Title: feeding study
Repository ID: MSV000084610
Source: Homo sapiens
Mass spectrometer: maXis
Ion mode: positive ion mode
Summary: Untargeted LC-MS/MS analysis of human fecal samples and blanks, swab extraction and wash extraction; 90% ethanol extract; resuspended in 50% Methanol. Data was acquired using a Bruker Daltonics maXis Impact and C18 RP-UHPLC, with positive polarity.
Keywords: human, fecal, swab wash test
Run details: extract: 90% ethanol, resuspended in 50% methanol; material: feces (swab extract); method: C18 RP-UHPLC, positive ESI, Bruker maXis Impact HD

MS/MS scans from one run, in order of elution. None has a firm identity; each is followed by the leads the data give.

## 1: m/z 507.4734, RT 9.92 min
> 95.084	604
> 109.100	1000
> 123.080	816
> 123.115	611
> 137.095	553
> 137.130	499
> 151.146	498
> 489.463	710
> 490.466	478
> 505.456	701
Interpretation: Neutral losses: H2O to 489.463. Formula candidates: C31H64NaO3+ 0.19. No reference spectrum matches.

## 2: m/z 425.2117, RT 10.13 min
> 95.086	348 [C7H11+]
> 121.101	363 [C9H13+]
> 123.041	572 [C5H8NaO2+]
> 123.079	773
> 124.085	1000
> 137.095	364
> 179.067	376 [C8H12NaO3+]
> 195.098	359 [C9H16NaO3+]
> 235.129	408 [C12H20NaO3+ loss of C8H14O5]
> 237.106	561
Interpretation: Likely formula C20H34O8 ([M+Na]+, ion C20H34NaO8+). A better scan would help confirm this.

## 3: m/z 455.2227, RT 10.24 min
> 97.064	341 [C6H9O+]
> 109.099	329
> 123.041	649 [C5H8NaO2+]
> 123.080	1000
> 124.086	685
> 137.056	331 [C6H10NaO2+]
> 137.095	417
> 139.073	457 [C6H12NaO2+]
> 179.067	307 [C8H12NaO3+]
> 209.076	481 [C9H14NaO4+]
Interpretation: Likely formula C21H36O9 ([M+Na]+, ion C21H36NaO9+). A better scan would help confirm this.

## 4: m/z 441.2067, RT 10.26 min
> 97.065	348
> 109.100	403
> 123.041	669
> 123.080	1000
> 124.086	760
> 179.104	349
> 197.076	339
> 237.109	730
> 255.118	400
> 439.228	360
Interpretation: Formula: undetermined. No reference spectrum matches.

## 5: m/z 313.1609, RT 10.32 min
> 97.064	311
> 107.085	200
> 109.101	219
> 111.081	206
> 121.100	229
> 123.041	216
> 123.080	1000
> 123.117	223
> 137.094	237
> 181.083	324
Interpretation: Formula candidates: C14H26NaO6+ 0.08. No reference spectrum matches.

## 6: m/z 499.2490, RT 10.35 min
> 97.065	401 [C6H9O+]
> 123.040	933 [C5H8NaO2+]
> 123.080	1000 [C8H11O+]
> 124.086	853
> 181.084	583
> 195.100	426
> 209.077	394 [C9H14NaO4+]
> 237.109	572
> 255.118	514
> 499.250	383 [C23H40NaO10+ precursor]
Interpretation: Best ion formula, uncertain: C23H40NaO10+.

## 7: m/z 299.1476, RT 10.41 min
> 97.064	353 [C6H9O+]
> 109.100	393 [C8H13+ loss of C7H10O6]
> 111.043	333 [C6H7O2+ loss of C9H16O4]
> 111.081	316 [C7H11O+ loss of C8H12O5]
> 112.050	264
> 121.101	310 [C9H13+ loss of C6H10O6]
> 123.079	1000 [C8H11O+ loss of C7H12O5]
> 125.058	330 [C7H9O2+ loss of C8H14O4]
> 137.095	471 [C9H13O+ loss of C6H10O5]
> 151.075	301 [C9H11O2+ loss of C6H12O4]
Interpretation: Best ion formula, uncertain: C15H23O6+.

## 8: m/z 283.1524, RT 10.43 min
> 95.085	251 [C7H11+ loss of C8H12O5]
> 109.063	284 [C7H9O+ loss of C8H14O4]
> 109.101	290 [C8H13+ loss of C7H10O5]
> 113.058	308 [C6H9O2+ loss of C9H14O3]
> 119.084	242 [C9H11+ loss of C6H12O5]
> 121.100	244 [C9H13+ loss of C6H10O5]
> 123.079	1000 [C8H11O+ loss of C7H12O4]
> 125.058	210 [C7H9O2+ loss of C8H14O3]
> 133.100	214 [C10H13+ loss of C5H10O5]
> 137.095	313 [C9H13O+ loss of C6H10O4]
Interpretation: [M+H]+ of C15H22O5, probably artemisinin, CC1CCC2C(C)C(=O)OC3OC4(C)CCC1C32OO4.
Ranked candidates for C15H22O5 [M+H]+: artemisinin, CC1CCC2C(C)C(=O)OC3OC4(C)CCC1C32OO4, p=72%; CC1CCC2CC(=O)OC3(C)OC4(C)CCC1C23OO4, p=5%; CC1CCC23OOC(C)(O2)C2OC3(C1)C(C)C(=O)C2C, p=4%; CC1COC2OC3(C)CCC4C(C)C(=O)CC1C24OO3, p=3%; not listed, p=16%

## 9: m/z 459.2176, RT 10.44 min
> 97.064	412
> 99.043	436
> 113.059	330
> 123.041	656 [C5H8NaO2+]
> 123.079	1000
> 124.086	427
> 137.057	363 [C6H10NaO2+]
> 153.089	329
> 197.076	359
> 255.120	632
Interpretation: Best ion formula, uncertain: C20H36NaO10+. Another ion of the same compound would help confirm this.

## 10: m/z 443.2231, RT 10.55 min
> 97.064	431
> 109.101	290 [C8H13+]
> 121.100	370
> 123.040	521 [C5H8NaO2+]
> 123.080	756 [C8H11O+]
> 124.086	1000
> 137.095	423
> 139.073	430 [C6H12NaO2+]
> 197.077	345 [C8H14NaO4+]
> 237.110	432
Interpretation: Best ion formula, uncertain: C20H36NaO9+. A better scan would help confirm this.

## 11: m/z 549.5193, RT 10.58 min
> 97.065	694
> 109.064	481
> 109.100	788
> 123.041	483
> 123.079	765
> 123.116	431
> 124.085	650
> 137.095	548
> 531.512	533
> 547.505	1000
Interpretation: Neutral losses: H2O to 531.512. Formula candidates: C36H69O3+ 0.64. Assuming C36H69O3+: fragment formulas: 531.512 C36H67O2+, 137.095 C9H13O+, 123.116 C9H15+, 123.079 C8H11O+, 109.100 C8H13+, 109.064 C7H9O+, 97.065 C6H9O+. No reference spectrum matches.

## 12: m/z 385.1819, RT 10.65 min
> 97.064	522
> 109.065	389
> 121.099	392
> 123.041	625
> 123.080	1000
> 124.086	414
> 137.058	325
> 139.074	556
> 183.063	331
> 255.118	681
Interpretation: Formula candidates: C17H30NaO8+ 0.14. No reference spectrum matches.

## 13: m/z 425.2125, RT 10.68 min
> 109.101	415 [C8H13+]
> 123.041	390 [C5H8NaO2+]
> 123.080	632
> 124.087	1000
> 137.095	273
> 177.088	262 [C9H14NaO2+]
> 179.069	262
> 195.098	222 [C9H16NaO3+]
> 237.109	483
> 295.153	246
Interpretation: Best ion formula, uncertain: C20H34NaO8+. A better scan would help confirm this.

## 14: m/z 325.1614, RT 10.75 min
> 97.064	213 [C6H9O+]
> 109.100	229
> 111.080	243
> 113.060	248 [C6H9O2+]
> 121.100	217
> 123.080	1000 [C8H11O+]
> 137.095	269
> 163.111	283 [C11H15O+ loss of C4H11NaO5]
> 267.120	233
> 323.147	237
Interpretation: Best ion formula, uncertain: C15H26NaO6+. This spectrum alone may not be enough to confirm it.

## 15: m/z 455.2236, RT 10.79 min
> 97.064	420
> 109.101	254 [C8H13+]
> 111.080	232 [C7H11O+]
> 123.041	416 [C5H8NaO2+]
> 123.079	908
> 124.086	1000
> 137.097	278 [C9H13O+]
> 139.074	247
> 179.105	315
> 267.118	245 [C12H20NaO5+ loss of C9H16O4]
Interpretation: Likely formula C21H36O9 ([M+Na]+, ion C21H36NaO9+). A better scan would help confirm this.

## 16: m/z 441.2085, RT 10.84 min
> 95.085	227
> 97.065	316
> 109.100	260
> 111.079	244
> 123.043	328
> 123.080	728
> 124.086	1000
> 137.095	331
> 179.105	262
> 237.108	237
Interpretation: Formula candidates: C20H34NaO9+ 0.15. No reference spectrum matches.

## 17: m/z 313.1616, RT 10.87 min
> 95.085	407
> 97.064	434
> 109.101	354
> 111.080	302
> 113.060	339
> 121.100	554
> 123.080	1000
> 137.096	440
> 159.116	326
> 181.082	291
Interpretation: Formula candidates: C14H26NaO6+ 0.10. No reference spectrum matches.

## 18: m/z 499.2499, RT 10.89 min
> 97.064	395
> 109.100	344
> 123.041	542 [C5H8NaO2+]
> 123.080	1000 [C8H11O+]
> 124.086	874
> 137.095	272
> 179.068	306
> 181.083	376
> 193.082	291 [C9H14NaO3+]
> 255.120	269
Interpretation: Best ion formula, uncertain: C23H40NaO10+.

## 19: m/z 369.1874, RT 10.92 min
> 109.101	273 [C8H13+]
> 121.063	224 [C6H10NaO+]
> 121.101	262 [C9H13+]
> 123.042	340 [C5H8NaO2+]
> 123.080	1000 [C8H11O+]
> 124.086	364
> 137.096	328 [C9H13O+]
> 139.075	245 [C8H11O2+]
> 179.106	222
> 237.110	346 [C11H18NaO4+ loss of C6H12O3]
Interpretation: Best ion formula, uncertain: C17H30NaO7+. A better scan would help confirm this.

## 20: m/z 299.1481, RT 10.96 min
> 97.064	384 [C6H9O+]
> 107.084	301 [C8H11+ loss of C7H12O6]
> 109.063	421 [C7H9O+ loss of C8H14O5]
> 109.101	532 [C8H13+ loss of C7H10O6]
> 119.086	332 [C9H11+ loss of C6H12O6]
> 121.101	552 [C9H13+ loss of C6H10O6]
> 123.080	1000 [C8H11O+ loss of C7H12O5]
> 125.059	281 [C7H9O2+ loss of C8H14O4]
> 125.095	291 [C8H13O+ loss of C7H10O5]
> 137.096	517 [C9H13O+ loss of C6H10O5]
Interpretation: Best ion formula, uncertain: C15H23O6+.

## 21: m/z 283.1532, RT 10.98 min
> 93.069	200 [C7H9+ loss of C8H14O5]
> 95.084	232 [C7H11+ loss of C8H12O5]
> 97.064	391 [C6H9O+ loss of C9H14O4]
> 107.085	224 [C8H11+ loss of C7H12O5]
> 109.101	178 [C8H13+ loss of C7H10O5]
> 111.043	207 [C6H7O2+ loss of C9H16O3]
> 119.085	257 [C9H11+ loss of C6H12O5]
> 121.100	378 [C9H13+ loss of C6H10O5]
> 123.080	1000 [C8H11O+ loss of C7H12O4]
> 137.095	477 [C9H13O+ loss of C6H10O4]
Interpretation: [M+H]+ of C15H22O5, probably artemisinin, CC1CCC2C(C)C(=O)OC3OC4(C)CCC1C32OO4.
Ranked candidates for C15H22O5 [M+H]+: artemisinin, CC1CCC2C(C)C(=O)OC3OC4(C)CCC1C32OO4, p=71%; CC1CCC2CC(=O)OC3(C)OC4(C)CCC1C23OO4, p=5%; CC1CCC23OOC(C)(O2)C2OC3(C1)C(C)C(=O)C2C, p=4%; CC1COC2OC3(C)CCC4C(C)C(=O)CC1C24OO3, p=3%; not listed, p=17%

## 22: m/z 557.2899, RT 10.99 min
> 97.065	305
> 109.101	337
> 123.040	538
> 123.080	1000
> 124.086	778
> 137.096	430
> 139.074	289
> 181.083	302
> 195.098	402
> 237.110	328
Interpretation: Formula: undetermined. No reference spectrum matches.

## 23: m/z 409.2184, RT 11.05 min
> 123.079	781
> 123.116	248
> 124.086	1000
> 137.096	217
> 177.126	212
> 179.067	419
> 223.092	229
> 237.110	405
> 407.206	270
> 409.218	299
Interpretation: Formula candidates: C20H34NaO7+ 0.17. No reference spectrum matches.

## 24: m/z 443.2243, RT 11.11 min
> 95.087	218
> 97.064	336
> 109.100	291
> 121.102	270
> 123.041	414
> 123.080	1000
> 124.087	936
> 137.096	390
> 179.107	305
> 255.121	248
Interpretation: Small ions: 121.102 C9H13+, 95.087 C7H11+. Formula candidates: C20H36NaO9+ 0.15. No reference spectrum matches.

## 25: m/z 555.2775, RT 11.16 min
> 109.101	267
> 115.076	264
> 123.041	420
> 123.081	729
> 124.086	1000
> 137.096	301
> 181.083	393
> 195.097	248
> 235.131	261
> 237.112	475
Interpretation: Formula candidates: C26H44NaO11+ 0.11. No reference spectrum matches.

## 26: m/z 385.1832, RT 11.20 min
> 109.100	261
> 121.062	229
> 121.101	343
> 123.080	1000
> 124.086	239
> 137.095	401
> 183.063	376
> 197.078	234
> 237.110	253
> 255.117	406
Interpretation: Formula candidates: C17H30NaO8+ 0.18. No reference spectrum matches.

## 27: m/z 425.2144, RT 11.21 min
> 111.082	146 [C7H11O+]
> 121.100	191
> 123.081	455 [C8H11O+]
> 123.117	163 [C9H15+]
> 124.086	1000
> 137.095	174
> 179.104	182 [C9H16NaO2+]
> 181.080	163
> 237.109	189 [C11H18NaO4+ loss of C9H16O4]
> 295.150	188 [C14H24NaO5+ loss of C6H10O3]
Interpretation: Best ion formula, uncertain: C20H34NaO8+. This spectrum alone may not be enough to confirm it.

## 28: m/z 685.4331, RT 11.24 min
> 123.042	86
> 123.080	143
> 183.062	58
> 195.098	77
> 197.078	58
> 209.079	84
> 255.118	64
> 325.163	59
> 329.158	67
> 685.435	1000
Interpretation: Best ion formula, uncertain: C42H63NaO4P+. Another ion of the same compound would help confirm this.

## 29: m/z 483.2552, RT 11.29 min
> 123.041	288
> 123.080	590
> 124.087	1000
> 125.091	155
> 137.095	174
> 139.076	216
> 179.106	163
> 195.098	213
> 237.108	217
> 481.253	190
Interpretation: Formula candidates: C20H39N2O11+ 0.12. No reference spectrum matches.

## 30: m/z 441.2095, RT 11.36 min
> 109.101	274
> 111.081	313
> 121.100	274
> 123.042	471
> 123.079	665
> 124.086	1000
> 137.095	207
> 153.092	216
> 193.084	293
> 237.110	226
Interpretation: Formula candidates: C20H34NaO9+ 0.15. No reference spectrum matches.
